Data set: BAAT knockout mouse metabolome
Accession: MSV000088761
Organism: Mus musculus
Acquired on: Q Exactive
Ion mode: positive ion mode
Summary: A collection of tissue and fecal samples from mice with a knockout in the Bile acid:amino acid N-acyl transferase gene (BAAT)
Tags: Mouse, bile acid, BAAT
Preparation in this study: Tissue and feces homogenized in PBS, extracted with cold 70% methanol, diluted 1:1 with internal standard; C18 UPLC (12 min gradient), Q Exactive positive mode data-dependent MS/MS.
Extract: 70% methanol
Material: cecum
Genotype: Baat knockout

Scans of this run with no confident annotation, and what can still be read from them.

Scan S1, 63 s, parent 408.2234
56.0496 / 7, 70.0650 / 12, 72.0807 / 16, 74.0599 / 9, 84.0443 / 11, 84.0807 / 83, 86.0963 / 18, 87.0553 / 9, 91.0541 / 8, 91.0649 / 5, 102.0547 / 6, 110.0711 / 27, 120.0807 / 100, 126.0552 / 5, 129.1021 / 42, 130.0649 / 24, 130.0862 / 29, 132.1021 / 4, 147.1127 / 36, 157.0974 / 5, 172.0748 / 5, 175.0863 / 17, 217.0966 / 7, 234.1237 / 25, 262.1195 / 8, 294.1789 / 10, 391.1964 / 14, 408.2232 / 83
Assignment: Tentatively asparagylphenylalanyllysine, NCCCCC(NC(=O)C(Cc1ccccc1)NC(=O)C(N)CC(N)=O)C(=O)O or a related isomer (C19H29N5O5, [M+H]+). Likely class: Polypeptides.
Structure candidates for C19H29N5O5 [M+H]+, most likely first: asparagylphenylalanyllysine, NCCCCC(NC(=O)C(Cc1ccccc1)NC(=O)C(N)CC(N)=O)C(=O)O: 63%; none of these: 37%
Assigned peaks: 408.2232 = precursor; 391.1964 = C19H27N4O5+; 234.1237 = C12H16N3O2+; 217.0966 = C12H13N2O2+; 175.0863 = C10H11N2O+; 172.0748 = C11H10NO+; 157.0974 = C7H13N2O2+; 147.1127 = C6H15N2O2+; 132.1021 = C6H14NO2+; 130.0862 = C6H12NO2+; 130.0649 = C9H8N+; 129.1021 = C6H13N2O+; 126.0552 = C6H8NO2+; 120.0807 = C8H10N+; 110.0711 = C5H8N3+; 102.0547 = C4H8NO2+; 91.0541 = C7H7+; 87.0553 = C3H7N2O+; 86.0963 = C5H12N+; 84.0807 = C5H10N+; 84.0443 = C4H6NO+; 74.0599 = C3H8NO+; 72.0807 = C4H10N+; 70.0650 = C4H8N+; 56.0496 = C3H6N+

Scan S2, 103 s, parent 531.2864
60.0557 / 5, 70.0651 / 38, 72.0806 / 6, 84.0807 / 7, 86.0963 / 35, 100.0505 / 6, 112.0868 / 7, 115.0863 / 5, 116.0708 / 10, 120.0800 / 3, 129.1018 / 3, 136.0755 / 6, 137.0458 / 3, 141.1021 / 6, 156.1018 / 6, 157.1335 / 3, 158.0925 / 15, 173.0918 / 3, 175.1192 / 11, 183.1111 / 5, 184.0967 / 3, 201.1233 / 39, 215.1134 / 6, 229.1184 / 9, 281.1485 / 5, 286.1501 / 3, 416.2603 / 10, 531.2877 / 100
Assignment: Best ion formula, uncertain: C21H39N8O8+.
Assigned peaks: 531.2877 = precursor; 416.2603 = C17H34N7O5+; 281.1485 = C14H21N2O4+; 215.1134 = C8H15N4O3+; 201.1233 = C9H17N2O3+; 184.0967 = C9H14NO3+; 183.1111 = C7H13N5O+•; 175.1192 = C6H15N4O2+; 173.0918 = C7H13N2O3+; 158.0925 = C6H12N3O2+; 157.1335 = C8H17N2O+; 156.1018 = C8H14NO2+; 141.1021 = C7H13N2O+; 137.0458 = C5H5N4O+; 136.0755 = C8H10NO+; 129.1018 = C6H13N2O+; 120.0800 = C8H10N+; 116.0708 = C5H10NO2+; 115.0863 = C5H11N2O+; 112.0868 = C5H10N3+; 100.0505 = C3H6N3O+; 86.0963 = C5H12N+; 84.0807 = C5H10N+; 72.0806 = C4H10N+; 70.0651 = C4H8N+

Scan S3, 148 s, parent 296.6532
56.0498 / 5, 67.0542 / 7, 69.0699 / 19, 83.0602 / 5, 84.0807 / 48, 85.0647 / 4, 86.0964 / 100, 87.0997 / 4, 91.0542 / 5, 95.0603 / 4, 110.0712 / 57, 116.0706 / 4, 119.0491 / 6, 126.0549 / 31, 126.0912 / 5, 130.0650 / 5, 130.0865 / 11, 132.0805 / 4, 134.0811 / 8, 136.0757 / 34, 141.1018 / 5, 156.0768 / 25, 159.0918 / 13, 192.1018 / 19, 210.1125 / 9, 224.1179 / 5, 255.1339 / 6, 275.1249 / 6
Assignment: Small ions: 91.0542 C7H7+, 86.0964 C5H12N+, 84.0807 C5H10N+, 69.0699 C5H9+, 67.0542 C5H7+, 56.0498 C3H6N+.

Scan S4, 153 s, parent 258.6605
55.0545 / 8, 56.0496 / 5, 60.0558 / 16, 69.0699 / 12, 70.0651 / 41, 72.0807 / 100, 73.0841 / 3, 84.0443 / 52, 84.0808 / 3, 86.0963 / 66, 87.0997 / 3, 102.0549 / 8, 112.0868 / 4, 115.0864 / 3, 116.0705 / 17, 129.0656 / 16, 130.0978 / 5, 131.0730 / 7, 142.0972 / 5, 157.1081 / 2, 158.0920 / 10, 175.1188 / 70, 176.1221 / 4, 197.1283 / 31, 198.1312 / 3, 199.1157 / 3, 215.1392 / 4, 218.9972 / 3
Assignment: Small ions: 56.0496 C3H6N+, 55.0545 C4H7+.

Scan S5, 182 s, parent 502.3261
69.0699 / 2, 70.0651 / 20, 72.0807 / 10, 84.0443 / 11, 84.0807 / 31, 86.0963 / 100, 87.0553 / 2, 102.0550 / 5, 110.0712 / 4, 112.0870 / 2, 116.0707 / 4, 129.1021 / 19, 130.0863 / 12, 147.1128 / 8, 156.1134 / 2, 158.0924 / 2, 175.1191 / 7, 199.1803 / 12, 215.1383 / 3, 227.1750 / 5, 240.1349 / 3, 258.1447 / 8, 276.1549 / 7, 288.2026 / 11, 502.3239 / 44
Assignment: Small ions: 147.1128 C6H15N2O2+, 130.0863 C6H12NO2+, 129.1021 C6H13N2O+, 86.0963 C5H12N+, 84.0807 C5H10N+, 84.0443 C4H6NO+, 72.0807 C4H10N+, 70.0651 C4H8N+. Candidate ion formulas, none certain: C28H44N3O5+ (91% of fragment height).

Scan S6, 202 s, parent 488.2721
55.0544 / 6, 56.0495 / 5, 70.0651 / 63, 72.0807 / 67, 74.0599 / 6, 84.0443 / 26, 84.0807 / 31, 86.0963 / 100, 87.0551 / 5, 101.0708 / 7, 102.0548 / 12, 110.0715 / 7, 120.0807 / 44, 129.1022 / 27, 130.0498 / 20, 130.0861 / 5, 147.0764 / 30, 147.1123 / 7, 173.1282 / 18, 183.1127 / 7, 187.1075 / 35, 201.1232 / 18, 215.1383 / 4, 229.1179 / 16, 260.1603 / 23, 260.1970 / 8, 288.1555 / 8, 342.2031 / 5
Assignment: Best ion formula, uncertain: C21H38N5O8+.
Assigned peaks: 288.1555 = C12H22N3O5+; 260.1970 = C12H26N3O3+; 260.1603 = C11H22N3O4+; 229.1179 = C10H17N2O4+; 215.1383 = C10H19N2O3+; 201.1232 = C9H17N2O3+; 187.1075 = C8H15N2O3+; 183.1127 = C9H15N2O2+; 173.1282 = C8H17N2O2+; 147.1123 = C6H15N2O2+; 147.0764 = C5H11N2O3+; 130.0861 = C6H12NO2+; 130.0498 = C5H8NO3+; 129.1022 = C6H13N2O+; 120.0807 = C8H10N+; 110.0715 = C5H8N3+; 102.0548 = C4H8NO2+; 101.0708 = C4H9N2O+; 87.0551 = C3H7N2O+; 86.0963 = C5H12N+; 84.0807 = C5H10N+; 84.0443 = C4H6NO+; 74.0599 = C3H8NO+; 72.0807 = C4H10N+; 70.0651 = C4H8N+; 56.0495 = C3H6N+; 55.0544 = C4H7+

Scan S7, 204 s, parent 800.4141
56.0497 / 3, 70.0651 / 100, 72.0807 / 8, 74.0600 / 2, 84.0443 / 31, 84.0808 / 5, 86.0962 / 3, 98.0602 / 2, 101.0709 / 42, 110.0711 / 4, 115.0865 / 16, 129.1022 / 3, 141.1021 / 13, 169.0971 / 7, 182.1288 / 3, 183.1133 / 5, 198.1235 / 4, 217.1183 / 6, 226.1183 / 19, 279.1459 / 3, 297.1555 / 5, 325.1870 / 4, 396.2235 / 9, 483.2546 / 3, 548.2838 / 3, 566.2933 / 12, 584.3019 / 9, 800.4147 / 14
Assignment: Best ion formula, uncertain: C34H58N9O13+.
Assigned peaks: 800.4147 = precursor; 297.1555 = C13H21N4O4+; 226.1183 = C10H16N3O3+; 217.1183 = C9H17N2O4+; 198.1235 = C9H16N3O2+; 183.1133 = C9H15N2O2+; 169.0971 = C8H13N2O2+; 141.1021 = C7H13N2O+; 115.0865 = C5H11N2O+; 101.0709 = C4H9N2O+; 84.0808 = C5H10N+; 84.0443 = C4H6NO+; 72.0807 = C4H10N+; 70.0651 = C4H8N+

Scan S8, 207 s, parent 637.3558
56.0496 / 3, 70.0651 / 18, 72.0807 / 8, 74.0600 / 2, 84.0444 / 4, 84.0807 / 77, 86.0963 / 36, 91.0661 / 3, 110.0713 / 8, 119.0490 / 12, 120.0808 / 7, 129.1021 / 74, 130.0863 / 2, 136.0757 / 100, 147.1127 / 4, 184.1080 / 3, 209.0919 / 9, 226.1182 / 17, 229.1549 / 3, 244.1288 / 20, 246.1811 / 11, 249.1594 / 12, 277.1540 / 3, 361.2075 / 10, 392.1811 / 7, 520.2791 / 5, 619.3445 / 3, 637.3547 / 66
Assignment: Small ions: 136.0757 C8H10NO+, 129.1021 C6H13N2O+, 120.0808 C8H10N+, 110.0713 C5H8N3+, 86.0963 C5H12N+, 84.0807 C5H10N+, 72.0807 C4H10N+, 70.0651 C4H8N+. Candidate ion formulas, none certain: C30H49N6O9+ (100% of fragment height).

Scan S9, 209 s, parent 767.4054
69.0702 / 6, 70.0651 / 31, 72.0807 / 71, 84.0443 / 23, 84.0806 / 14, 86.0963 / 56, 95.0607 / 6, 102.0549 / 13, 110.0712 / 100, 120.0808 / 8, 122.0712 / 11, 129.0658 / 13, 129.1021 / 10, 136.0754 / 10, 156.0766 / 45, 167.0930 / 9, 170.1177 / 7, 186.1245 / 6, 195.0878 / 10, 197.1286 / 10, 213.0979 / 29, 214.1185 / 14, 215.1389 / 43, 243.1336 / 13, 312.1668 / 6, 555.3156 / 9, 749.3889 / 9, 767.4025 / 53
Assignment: Small ions: 170.1177 C9H16NO2+, 156.0766 C6H10N3O2+, 136.0754 C8H10NO+, 129.1021 C6H13N2O+, 129.0658 C5H9N2O2+, 122.0712 C6H8N3+, 120.0808 C8H10N+, 110.0712 C5H8N3+, 102.0549 C4H8NO2+, 95.0607 C5H7N2+, 86.0963 C5H12N+, 84.0806 C5H10N+, 84.0443 C4H6NO+, 72.0807 C4H10N+, 70.0651 C4H8N+, 69.0702 C5H9+.

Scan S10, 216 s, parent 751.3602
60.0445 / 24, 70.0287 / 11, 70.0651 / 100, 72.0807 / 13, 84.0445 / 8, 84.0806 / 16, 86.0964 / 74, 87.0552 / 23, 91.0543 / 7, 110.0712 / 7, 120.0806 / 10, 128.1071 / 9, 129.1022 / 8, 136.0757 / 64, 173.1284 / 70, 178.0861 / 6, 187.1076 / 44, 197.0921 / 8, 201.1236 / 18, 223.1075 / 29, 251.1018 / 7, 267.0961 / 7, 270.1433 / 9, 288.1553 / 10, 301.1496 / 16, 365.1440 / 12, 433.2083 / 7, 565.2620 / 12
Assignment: Small ions: 173.1284 C8H17N2O2+, 136.0757 C8H10NO+, 129.1022 C6H13N2O+, 128.1071 C7H14NO+, 120.0806 C8H10N+, 110.0712 C5H8N3+, 91.0543 C7H7+, 87.0552 C3H7N2O+, 86.0964 C5H12N+, 84.0806 C5H10N+, 84.0445 C4H6NO+, 72.0807 C4H10N+, 70.0651 C4H8N+, 70.0287 C3H4NO+, 60.0445 C2H6NO+. Candidate ion formulas, none certain: C32H55N4O16+ (97% of fragment height).

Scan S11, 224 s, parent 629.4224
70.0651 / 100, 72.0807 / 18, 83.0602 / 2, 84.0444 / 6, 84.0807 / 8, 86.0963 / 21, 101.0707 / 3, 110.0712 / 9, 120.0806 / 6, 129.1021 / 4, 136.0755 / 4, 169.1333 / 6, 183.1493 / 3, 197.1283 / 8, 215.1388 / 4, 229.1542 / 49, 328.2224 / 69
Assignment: Candidate ion formulas, none certain: C30H57N6O8+ (100% of fragment height). The first would be C30H56N6O8 as [M+H]+. If C30H57N6O8+: assigned ions: 328.2224 C16H30N3O4+, 229.1542 C11H21N2O3+, 197.1283 C10H17N2O2+, 169.1333 C9H17N2O+, 129.1021 C6H13N2O+, 120.0806 C8H10N+, 110.0712 C5H8N3+, 86.0963 C5H12N+, 84.0807 C5H10N+, 84.0444 C4H6NO+, 72.0807 C4H10N+, 70.0651 C4H8N+.

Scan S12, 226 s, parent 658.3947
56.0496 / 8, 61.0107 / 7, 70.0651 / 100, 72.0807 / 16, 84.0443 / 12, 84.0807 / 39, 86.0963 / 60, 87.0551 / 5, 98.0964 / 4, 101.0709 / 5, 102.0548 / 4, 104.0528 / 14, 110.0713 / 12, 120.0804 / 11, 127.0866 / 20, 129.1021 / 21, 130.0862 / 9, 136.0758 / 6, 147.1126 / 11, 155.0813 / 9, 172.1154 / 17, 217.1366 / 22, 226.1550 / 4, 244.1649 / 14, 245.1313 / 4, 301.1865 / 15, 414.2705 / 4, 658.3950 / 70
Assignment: Small ions: 155.0813 C7H11N2O2+, 147.1126 C6H15N2O2+, 136.0758 C8H10NO+, 130.0862 C6H12NO2+, 129.1021 C6H13N2O+, 127.0866 C6H11N2O+, 120.0804 C8H10N+, 110.0713 C5H8N3+, 101.0709 C4H9N2O+, 87.0551 C3H7N2O+, 86.0963 C5H12N+, 84.0807 C5H10N+, 84.0443 C4H6NO+, 72.0807 C4H10N+, 70.0651 C4H8N+, 56.0496 C3H6N+.

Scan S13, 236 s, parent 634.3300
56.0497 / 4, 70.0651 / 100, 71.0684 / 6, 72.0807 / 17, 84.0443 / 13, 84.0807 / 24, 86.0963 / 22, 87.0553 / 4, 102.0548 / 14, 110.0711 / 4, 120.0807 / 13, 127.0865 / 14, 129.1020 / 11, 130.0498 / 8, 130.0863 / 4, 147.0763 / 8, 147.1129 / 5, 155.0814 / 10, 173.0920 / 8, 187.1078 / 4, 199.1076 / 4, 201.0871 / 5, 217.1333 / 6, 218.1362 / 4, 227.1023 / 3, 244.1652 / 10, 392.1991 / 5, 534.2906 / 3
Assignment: Small ions: 173.0920 C7H13N2O3+, 155.0814 C7H11N2O2+, 147.0763 C5H11N2O3+, 130.0498 C5H8NO3+, 129.1020 C6H13N2O+, 127.0865 C6H11N2O+, 120.0807 C8H10N+, 102.0548 C4H8NO2+, 86.0963 C5H12N+, 84.0807 C5H10N+, 84.0443 C4H6NO+, 72.0807 C4H10N+, 70.0651 C4H8N+. Candidate ion formulas, none certain: C27H48N5O12+ (96% of fragment height).

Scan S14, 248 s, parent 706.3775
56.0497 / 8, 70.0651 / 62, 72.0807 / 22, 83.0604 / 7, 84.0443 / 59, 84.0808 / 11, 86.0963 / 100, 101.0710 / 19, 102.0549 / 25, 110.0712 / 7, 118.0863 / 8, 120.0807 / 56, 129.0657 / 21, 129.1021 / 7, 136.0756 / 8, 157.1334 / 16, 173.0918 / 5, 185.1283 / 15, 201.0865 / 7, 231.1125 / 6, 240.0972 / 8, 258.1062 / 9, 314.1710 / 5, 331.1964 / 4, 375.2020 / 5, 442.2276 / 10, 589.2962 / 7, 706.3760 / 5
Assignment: Small ions: 157.1334 C8H17N2O+, 136.0756 C8H10NO+, 129.1021 C6H13N2O+, 129.0657 C5H9N2O2+, 120.0807 C8H10N+, 118.0863 C5H12NO2+, 110.0712 C5H8N3+, 102.0549 C4H8NO2+, 101.0710 C4H9N2O+, 86.0963 C5H12N+, 84.0808 C5H10N+, 84.0443 C4H6NO+, 83.0604 C4H7N2+, 72.0807 C4H10N+, 70.0651 C4H8N+, 56.0497 C3H6N+.

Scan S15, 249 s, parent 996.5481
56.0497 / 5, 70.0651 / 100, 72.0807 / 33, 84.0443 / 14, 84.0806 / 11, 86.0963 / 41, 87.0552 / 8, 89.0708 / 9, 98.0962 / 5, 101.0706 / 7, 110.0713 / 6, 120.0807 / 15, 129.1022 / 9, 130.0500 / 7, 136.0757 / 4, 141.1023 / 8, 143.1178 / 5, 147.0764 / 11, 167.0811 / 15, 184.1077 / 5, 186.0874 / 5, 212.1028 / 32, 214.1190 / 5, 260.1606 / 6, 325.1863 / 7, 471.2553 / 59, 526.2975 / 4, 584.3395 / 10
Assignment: C48H74N11O12+; most likely C24H35N5O6 as [2M+NH4]+. No structure assigned. Another ion of the same compound would help confirm this.
Assigned peaks: 260.1606 = C11H22N3O4+; 214.1190 = C9H16N3O3+; 212.1028 = C9H14N3O3+; 186.0874 = C7H12N3O3+; 184.1077 = C8H14N3O2+; 167.0811 = C8H11N2O2+; 147.0764 = C5H11N2O3+; 143.1178 = C7H15N2O+; 141.1023 = C7H13N2O+; 136.0757 = C8H10NO+; 130.0500 = C5H8NO3+; 129.1022 = C6H13N2O+; 120.0807 = C8H10N+; 110.0713 = C5H8N3+; 101.0706 = C4H9N2O+; 98.0962 = C6H12N+; 89.0708 = C3H9N2O+; 87.0552 = C3H7N2O+; 86.0963 = C5H12N+; 84.0806 = C5H10N+; 84.0443 = C4H6NO+; 72.0807 = C4H10N+; 70.0651 = C4H8N+; 56.0497 = C3H6N+

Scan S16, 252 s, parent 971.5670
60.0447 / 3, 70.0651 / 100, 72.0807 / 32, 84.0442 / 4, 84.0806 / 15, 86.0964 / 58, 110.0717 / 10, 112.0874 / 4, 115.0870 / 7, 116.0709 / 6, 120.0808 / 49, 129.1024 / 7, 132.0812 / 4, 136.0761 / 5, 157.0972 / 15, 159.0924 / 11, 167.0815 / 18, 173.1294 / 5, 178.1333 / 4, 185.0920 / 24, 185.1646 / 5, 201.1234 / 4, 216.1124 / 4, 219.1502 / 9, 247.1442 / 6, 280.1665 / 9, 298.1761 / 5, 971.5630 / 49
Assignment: Best ion formula, uncertain: C46H75N12O11+.
Assigned peaks: 971.5630 = precursor; 247.1442 = C14H19N2O2+; 216.1124 = C12H14N3O+; 201.1234 = C9H17N2O3+; 185.1646 = C10H21N2O+; 185.0920 = C8H13N2O3+; 167.0815 = C8H11N2O2+; 159.0924 = C10H11N2+; 157.0972 = C7H13N2O2+; 136.0761 = C8H10NO+; 132.0812 = C9H10N+; 129.1024 = C6H13N2O+; 120.0808 = C8H10N+; 116.0709 = C5H10NO2+; 115.0870 = C5H11N2O+; 110.0717 = C5H8N3+; 86.0964 = C5H12N+; 84.0806 = C5H10N+; 84.0442 = C4H6NO+; 72.0807 = C4H10N+; 70.0651 = C4H8N+

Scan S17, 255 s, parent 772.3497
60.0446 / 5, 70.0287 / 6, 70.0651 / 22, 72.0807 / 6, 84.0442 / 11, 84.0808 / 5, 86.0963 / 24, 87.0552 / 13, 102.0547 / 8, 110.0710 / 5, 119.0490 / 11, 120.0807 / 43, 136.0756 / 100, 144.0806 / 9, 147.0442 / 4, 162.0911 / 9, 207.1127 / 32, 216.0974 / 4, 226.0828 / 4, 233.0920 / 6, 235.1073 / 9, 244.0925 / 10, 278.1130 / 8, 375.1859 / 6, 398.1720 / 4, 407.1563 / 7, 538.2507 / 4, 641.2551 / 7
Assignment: Small ions: 144.0806 C10H10N+, 136.0756 C8H10NO+, 120.0807 C8H10N+, 110.0710 C5H8N3+, 102.0547 C4H8NO2+, 87.0552 C3H7N2O+, 86.0963 C5H12N+, 84.0808 C5H10N+, 84.0442 C4H6NO+, 72.0807 C4H10N+, 70.0651 C4H8N+, 70.0287 C3H4NO+.

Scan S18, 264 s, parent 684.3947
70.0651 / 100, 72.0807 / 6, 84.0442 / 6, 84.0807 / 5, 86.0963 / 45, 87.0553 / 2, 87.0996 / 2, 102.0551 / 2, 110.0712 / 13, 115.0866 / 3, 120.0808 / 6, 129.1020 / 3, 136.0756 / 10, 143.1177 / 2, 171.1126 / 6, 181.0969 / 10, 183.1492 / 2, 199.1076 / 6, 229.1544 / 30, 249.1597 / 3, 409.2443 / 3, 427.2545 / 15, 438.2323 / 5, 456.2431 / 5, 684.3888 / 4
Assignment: Small ions: 171.1126 C8H15N2O2+, 136.0756 C8H10NO+, 120.0808 C8H10N+, 110.0712 C5H8N3+, 86.0963 C5H12N+, 84.0807 C5H10N+, 84.0442 C4H6NO+, 72.0807 C4H10N+, 70.0651 C4H8N+.

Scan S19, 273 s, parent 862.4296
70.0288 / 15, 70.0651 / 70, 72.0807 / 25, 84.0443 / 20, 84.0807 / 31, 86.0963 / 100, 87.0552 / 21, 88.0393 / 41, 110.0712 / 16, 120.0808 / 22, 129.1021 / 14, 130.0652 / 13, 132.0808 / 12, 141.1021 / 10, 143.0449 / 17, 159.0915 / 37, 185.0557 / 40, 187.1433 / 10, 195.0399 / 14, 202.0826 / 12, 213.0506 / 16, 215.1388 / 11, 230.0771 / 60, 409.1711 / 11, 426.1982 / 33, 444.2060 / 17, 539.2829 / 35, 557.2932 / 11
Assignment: Small ions: 159.0915 C10H11N2+, 143.0449 C5H7N2O3+, 141.1021 C7H13N2O+, 132.0808 C9H10N+, 130.0652 C9H8N+, 129.1021 C6H13N2O+, 120.0808 C8H10N+, 110.0712 C5H8N3+, 88.0393 C3H6NO2+, 87.0552 C3H7N2O+, 86.0963 C5H12N+, 84.0807 C5H10N+, 84.0443 C4H6NO+, 72.0807 C4H10N+, 70.0651 C4H8N+, 70.0288 C3H4NO+.
